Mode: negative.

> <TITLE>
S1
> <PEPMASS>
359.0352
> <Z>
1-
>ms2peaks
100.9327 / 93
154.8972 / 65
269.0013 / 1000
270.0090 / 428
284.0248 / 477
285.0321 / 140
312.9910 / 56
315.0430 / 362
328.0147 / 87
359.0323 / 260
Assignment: Precursor loses CO2 to 315.0430, C2H2O3 to 285.0321. Ranked ion formulas (unconfirmed): C16H11N2O6S- (score 0.67, explains 66%). Top candidate: [M-H]- of C16H12N2O6S. RT = 12.0 min Energy setting: 35.

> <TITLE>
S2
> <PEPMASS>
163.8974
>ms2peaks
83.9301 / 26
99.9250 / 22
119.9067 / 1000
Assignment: Likely inorganic or metal-containing ion. RT = 12.0 min Energy setting: 35.

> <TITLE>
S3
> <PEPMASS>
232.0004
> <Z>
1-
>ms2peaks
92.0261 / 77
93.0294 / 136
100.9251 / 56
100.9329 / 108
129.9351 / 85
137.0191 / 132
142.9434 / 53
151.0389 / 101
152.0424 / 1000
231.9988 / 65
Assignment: Precursor loses SO3 to 152.0424. The ion is C8H7O6S-. The selected precursor is its M+1 isotope peak. RT = 12.0 min Energy setting: 35.

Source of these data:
Sample origin: Homo sapiens
Mass spectrometer: Thermo Fusion Tribrid Orbitrap
Material: colon biopsy
Treatment: none (non-IBD control)
Clinical group: non-IBD control
This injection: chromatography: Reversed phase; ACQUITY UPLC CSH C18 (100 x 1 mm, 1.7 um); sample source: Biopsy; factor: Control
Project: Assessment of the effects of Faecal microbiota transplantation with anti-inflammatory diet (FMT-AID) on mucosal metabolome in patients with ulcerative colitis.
